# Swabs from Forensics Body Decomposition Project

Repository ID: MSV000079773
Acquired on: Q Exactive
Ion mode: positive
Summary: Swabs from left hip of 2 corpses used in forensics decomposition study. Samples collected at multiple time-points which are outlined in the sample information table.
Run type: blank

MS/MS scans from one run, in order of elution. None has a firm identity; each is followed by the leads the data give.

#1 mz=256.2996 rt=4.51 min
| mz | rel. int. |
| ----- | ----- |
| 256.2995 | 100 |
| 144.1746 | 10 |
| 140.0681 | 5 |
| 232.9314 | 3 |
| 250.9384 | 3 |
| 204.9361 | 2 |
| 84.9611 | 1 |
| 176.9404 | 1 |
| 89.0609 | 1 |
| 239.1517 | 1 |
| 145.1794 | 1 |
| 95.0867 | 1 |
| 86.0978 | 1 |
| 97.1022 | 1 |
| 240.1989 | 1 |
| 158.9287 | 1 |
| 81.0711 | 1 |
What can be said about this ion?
Low-mass fragments fit 144.1746 C9H22N+, 86.0978 C5H12N+.

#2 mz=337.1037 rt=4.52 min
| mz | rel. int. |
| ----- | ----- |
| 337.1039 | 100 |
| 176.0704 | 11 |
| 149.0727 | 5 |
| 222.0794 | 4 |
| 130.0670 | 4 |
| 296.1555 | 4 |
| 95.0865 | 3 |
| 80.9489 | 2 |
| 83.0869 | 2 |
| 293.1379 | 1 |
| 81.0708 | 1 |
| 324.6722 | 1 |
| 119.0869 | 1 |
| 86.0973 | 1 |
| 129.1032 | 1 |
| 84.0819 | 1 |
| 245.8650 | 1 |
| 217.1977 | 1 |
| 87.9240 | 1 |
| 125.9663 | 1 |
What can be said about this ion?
Low-mass fragments fit 119.0869 C9H11+, 95.0865 C7H11+, 86.0973 C5H12N+, 84.0819 C5H10N+, 83.0869 C6H11+, 81.0708 C6H9+. Tentative formulas, best first: C15H17N2O7+ (58% of fragment height).

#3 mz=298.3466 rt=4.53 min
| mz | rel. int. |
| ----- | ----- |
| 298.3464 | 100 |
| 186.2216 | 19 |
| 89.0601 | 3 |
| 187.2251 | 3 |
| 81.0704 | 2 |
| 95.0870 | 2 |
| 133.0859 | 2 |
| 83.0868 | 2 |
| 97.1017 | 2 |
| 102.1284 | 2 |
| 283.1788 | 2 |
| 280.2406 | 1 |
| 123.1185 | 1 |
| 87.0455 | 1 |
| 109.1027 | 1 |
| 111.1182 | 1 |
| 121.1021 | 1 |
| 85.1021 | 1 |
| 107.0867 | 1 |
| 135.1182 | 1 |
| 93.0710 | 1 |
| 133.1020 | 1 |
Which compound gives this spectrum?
Ion formula probably C20H44N+. Estimated probability 0.66.
Peaks:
83.0868 C6H11+
97.1017 C7H13+
102.1284 C6H16N+
111.1182 C8H15+
186.2216 C12H28N+
298.3464 precursor

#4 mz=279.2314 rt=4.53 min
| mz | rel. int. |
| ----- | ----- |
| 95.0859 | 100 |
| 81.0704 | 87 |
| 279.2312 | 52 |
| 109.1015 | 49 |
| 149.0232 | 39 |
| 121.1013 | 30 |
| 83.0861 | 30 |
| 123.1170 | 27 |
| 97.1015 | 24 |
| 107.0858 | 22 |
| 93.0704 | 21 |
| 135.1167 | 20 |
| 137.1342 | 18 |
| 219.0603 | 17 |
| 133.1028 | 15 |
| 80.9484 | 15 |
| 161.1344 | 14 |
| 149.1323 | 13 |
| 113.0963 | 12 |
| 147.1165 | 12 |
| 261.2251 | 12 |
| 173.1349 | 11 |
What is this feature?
Likely the lipid FA 18:3 (C18H30O2, [M+H]+). Estimated probability 0.81.
Peaks:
81.0704 C6H9+
83.0861 C6H11+
93.0704 C7H9+
95.0859 C7H11+
97.1015 C7H13+
107.0858 C8H11+
109.1015 C8H13+
113.0963 C7H13O+
121.1013 C9H13+
123.1170 C9H15+
133.1028 C10H13+
135.1167 C10H15+
137.1342 C10H17+
147.1165 C11H15+
149.1323 C11H17+
279.2312 precursor

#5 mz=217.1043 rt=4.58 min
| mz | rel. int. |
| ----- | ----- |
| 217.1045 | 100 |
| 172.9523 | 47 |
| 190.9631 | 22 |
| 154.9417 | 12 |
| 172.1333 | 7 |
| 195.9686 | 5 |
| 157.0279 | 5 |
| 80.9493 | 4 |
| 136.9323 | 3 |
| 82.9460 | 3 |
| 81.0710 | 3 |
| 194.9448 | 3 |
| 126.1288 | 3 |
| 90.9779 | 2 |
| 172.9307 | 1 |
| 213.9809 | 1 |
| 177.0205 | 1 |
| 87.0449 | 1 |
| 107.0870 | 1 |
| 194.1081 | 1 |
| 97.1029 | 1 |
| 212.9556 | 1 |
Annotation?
Low-mass fragments fit 81.0710 C6H9+.

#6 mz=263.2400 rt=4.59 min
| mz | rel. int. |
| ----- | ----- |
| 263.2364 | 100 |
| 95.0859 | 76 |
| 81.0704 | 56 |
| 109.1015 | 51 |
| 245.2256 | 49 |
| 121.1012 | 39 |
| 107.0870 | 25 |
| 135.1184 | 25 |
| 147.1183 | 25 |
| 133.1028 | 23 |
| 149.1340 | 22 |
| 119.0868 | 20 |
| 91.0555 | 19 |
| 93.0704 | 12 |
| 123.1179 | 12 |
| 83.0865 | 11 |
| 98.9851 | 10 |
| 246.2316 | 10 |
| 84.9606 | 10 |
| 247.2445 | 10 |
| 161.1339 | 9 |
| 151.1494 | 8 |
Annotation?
Low-mass fragments fit 161.1339 C12H17+, 151.1494 C11H19+, 149.1340 C11H17+, 147.1183 C11H15+, 135.1184 C10H15+, 133.1028 C10H13+, 123.1179 C9H15+, 119.0868 C9H11+, 107.0870 C8H11+, 91.0555 C7H7+, 83.0865 C6H11+. Possible markers: 91.0555 (benzyl or tropylium).

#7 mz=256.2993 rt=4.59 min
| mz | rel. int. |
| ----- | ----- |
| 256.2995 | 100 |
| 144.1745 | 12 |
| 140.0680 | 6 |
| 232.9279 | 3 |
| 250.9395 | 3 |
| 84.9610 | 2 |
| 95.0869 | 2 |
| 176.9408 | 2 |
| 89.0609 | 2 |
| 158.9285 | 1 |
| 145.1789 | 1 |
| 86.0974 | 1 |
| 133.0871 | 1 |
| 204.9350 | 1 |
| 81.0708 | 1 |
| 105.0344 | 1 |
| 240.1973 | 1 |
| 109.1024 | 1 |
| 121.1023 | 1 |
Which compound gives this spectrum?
Ion formula C17H38N+; adduct and structure open. A better scan would help confirm this.

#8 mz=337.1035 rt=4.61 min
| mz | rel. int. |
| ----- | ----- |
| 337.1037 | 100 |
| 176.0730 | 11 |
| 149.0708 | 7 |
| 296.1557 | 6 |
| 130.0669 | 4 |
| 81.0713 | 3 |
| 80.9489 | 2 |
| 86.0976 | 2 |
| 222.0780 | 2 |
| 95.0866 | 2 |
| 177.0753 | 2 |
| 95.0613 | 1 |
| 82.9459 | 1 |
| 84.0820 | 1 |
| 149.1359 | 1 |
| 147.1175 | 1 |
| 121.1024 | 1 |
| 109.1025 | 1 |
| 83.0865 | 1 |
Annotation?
Low-mass fragments fit 147.1175 C11H15+, 121.1024 C9H13+, 109.1025 C8H13+, 95.0866 C7H11+, 95.0613 C5H7N2+, 86.0976 C5H12N+, 84.0820 C5H10N+, 83.0865 C6H11+, 81.0713 C6H9+. Possible markers: 86.0976 (leucine or isoleucine immonium).

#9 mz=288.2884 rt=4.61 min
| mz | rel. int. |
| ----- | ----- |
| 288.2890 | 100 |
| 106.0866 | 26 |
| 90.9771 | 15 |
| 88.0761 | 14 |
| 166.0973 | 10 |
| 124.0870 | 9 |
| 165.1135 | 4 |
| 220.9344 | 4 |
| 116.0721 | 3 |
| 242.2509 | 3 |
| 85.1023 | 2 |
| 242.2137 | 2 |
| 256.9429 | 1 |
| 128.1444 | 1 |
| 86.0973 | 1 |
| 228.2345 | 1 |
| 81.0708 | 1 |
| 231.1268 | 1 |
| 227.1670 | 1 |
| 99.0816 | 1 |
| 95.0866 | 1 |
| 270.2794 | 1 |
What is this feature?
Ion formula C17H38NO2+; adduct and structure open.

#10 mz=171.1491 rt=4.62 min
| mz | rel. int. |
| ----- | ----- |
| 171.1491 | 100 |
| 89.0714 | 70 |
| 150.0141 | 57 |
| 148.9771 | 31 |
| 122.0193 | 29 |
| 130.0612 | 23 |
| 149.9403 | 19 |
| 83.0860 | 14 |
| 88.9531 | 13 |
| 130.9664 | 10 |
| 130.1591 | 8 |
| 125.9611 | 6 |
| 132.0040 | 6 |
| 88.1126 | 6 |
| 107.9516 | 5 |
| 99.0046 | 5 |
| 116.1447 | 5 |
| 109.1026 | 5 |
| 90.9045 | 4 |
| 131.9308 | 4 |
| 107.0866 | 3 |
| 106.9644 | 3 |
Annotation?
Ion formula probably C9H19N2O+. This spectrum alone may not be enough to confirm it.

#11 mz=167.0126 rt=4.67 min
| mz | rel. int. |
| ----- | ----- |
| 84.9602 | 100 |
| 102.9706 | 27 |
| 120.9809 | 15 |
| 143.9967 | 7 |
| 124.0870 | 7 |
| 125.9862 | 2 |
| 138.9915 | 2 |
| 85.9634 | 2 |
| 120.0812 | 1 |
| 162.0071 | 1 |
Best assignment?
Reads as inorganic or metal-containing ion. Estimated probability 0.80.

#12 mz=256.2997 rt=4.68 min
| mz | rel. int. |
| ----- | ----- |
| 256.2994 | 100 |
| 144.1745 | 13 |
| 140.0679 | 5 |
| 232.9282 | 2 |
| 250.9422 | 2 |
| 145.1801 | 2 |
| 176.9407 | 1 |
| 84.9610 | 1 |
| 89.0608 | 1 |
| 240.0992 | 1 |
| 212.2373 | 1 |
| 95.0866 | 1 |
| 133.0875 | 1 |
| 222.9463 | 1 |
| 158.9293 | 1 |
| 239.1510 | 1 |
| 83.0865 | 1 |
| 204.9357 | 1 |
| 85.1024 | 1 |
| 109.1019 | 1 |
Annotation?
Ion formula C17H38N+; adduct and structure open. A better scan would help confirm this. Estimated probability 0.98.
Peaks:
83.0865 C6H11+
85.1024 C6H13+
144.1745 C9H22N+
212.2373 C14H30N+ (C3H8 lost)
256.2994 precursor

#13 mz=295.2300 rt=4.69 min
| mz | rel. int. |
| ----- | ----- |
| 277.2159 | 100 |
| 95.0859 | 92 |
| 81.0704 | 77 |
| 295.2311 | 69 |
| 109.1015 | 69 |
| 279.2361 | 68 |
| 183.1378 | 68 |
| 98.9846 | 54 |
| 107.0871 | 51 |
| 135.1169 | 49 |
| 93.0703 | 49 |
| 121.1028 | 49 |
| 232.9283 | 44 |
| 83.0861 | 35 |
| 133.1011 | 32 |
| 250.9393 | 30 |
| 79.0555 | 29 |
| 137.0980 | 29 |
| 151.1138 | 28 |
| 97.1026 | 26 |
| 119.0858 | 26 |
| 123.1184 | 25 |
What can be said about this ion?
Low-mass fragments fit 123.1184 C9H15+, 121.1028 C9H13+, 107.0871 C8H11+, 97.1026 C7H13+, 95.0859 C7H11+, 93.0703 C7H9+, 83.0861 C6H11+, 81.0704 C6H9+, 79.0555 C6H7+.

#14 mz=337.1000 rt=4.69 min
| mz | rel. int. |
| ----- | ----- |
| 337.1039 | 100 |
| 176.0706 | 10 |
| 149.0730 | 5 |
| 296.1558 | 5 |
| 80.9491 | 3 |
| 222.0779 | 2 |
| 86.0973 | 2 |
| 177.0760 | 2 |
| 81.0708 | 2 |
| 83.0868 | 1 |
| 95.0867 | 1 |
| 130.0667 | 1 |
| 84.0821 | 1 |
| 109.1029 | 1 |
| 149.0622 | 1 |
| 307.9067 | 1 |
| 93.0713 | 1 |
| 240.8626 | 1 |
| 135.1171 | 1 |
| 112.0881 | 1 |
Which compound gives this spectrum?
Low-mass fragments fit 135.1171 C10H15+, 130.0667 C9H8N+, 95.0867 C7H11+, 93.0713 C7H9+, 86.0973 C5H12N+, 84.0821 C5H10N+, 83.0868 C6H11+, 81.0708 C6H9+. Possible markers: 86.0973 (leucine or isoleucine immonium).

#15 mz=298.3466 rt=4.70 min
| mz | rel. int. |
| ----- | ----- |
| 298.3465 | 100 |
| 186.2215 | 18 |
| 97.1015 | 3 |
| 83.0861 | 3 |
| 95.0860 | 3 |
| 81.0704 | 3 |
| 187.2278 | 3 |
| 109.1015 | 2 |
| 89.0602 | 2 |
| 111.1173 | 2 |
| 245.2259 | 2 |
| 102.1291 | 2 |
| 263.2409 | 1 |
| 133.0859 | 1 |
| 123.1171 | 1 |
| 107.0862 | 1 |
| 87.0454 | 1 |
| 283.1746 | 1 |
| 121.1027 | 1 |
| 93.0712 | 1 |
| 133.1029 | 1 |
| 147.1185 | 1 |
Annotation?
Ion formula C20H44N+; adduct and structure open. A better scan would help confirm this. Estimated probability 0.94.
Peaks:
83.0861 C6H11+
97.1015 C7H13+
102.1291 C6H16N+
111.1173 C8H15+
186.2215 C12H28N+
298.3465 precursor

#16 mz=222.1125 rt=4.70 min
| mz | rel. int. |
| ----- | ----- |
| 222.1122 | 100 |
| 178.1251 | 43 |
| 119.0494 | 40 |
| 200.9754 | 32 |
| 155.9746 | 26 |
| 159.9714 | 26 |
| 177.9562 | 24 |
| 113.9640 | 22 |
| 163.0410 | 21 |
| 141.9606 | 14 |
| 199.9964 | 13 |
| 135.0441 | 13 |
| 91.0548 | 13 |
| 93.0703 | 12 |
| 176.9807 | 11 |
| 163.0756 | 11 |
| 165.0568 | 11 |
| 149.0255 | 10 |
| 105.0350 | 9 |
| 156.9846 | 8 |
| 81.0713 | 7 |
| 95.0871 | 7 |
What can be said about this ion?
Ion formula C12H16NO3+; adduct and structure open.

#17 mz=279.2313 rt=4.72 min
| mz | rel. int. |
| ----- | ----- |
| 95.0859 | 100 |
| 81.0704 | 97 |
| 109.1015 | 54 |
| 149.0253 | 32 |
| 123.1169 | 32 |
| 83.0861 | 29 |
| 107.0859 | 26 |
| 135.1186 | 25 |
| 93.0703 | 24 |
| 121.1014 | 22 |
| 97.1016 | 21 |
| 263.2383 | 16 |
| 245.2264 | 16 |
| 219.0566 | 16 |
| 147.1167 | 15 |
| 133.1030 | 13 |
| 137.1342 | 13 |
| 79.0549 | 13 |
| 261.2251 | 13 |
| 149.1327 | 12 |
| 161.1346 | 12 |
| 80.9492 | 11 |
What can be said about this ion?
Tentative formulas, best first: C18H31O2+ (79% of fragment height). If C18H31O2+: assigned ions: 149.1327 C11H17+, 147.1167 C11H15+, 137.1342 C10H17+, 123.1169 C9H15+, 121.1014 C9H13+, 109.1015 C8H13+, 107.0859 C8H11+, 97.1016 C7H13+, 95.0859 C7H11+, 93.0703 C7H9+, 83.0861 C6H11+, 81.0704 C6H9+, 79.0549 C6H7+.

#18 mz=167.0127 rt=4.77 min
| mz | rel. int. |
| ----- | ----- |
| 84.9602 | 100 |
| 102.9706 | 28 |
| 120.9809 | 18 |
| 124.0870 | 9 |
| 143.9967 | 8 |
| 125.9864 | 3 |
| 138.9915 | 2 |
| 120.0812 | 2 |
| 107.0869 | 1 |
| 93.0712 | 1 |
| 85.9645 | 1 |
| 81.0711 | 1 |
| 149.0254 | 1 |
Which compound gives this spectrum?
Reads as inorganic or metal-containing ion. Estimated probability 0.80.

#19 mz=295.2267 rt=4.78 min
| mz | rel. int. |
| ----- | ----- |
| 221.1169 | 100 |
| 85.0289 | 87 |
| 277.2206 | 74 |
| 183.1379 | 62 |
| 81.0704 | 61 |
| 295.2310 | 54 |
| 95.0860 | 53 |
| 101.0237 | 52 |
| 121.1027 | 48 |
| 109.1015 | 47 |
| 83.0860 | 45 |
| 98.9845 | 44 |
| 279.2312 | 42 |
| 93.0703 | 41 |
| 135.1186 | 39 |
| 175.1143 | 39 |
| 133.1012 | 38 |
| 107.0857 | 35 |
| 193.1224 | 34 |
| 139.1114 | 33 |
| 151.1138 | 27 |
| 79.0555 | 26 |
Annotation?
Low-mass fragments fit 133.1012 C10H13+, 121.1027 C9H13+, 109.1015 C8H13+, 107.0857 C8H11+, 101.0237 C4H5O3+, 95.0860 C7H11+, 93.0703 C7H9+, 85.0289 C4H5O2+, 83.0860 C6H11+, 81.0704 C6H9+, 79.0555 C6H7+.

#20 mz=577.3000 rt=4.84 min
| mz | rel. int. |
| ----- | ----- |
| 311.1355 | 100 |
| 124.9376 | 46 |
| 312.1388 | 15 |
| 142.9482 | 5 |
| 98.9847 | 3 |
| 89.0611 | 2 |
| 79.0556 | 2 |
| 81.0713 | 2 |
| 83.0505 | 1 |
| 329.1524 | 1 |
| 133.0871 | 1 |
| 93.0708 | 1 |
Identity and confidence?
Tentative formulas, best first: C32H49O5S2+ (91% of fragment height).

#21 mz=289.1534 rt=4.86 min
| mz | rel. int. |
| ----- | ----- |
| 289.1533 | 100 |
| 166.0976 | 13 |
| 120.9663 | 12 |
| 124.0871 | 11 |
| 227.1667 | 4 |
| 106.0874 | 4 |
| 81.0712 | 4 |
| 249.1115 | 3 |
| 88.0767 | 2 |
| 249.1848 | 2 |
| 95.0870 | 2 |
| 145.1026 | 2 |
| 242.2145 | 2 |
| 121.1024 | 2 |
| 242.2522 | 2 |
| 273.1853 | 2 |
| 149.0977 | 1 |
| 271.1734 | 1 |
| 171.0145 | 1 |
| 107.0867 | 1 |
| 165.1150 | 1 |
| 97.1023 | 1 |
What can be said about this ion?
Low-mass fragments fit 149.0977 C10H13O+, 145.1026 C11H13+, 121.1024 C9H13+, 107.0867 C8H11+, 106.0874 C4H12NO2+, 97.1023 C7H13+, 95.0870 C7H11+, 88.0767 C4H10NO+, 81.0712 C6H9+.

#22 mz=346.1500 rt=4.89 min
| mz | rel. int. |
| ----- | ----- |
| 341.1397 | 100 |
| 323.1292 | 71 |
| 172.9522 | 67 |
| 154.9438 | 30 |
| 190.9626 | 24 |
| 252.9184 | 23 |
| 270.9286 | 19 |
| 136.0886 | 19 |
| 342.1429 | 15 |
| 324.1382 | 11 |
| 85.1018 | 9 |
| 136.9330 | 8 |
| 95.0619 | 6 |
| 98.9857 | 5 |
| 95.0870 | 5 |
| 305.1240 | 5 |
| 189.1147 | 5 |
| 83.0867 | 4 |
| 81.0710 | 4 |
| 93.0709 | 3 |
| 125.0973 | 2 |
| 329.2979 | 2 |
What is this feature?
Low-mass fragments fit 95.0619 C5H7N2+, 85.1018 C6H13+.
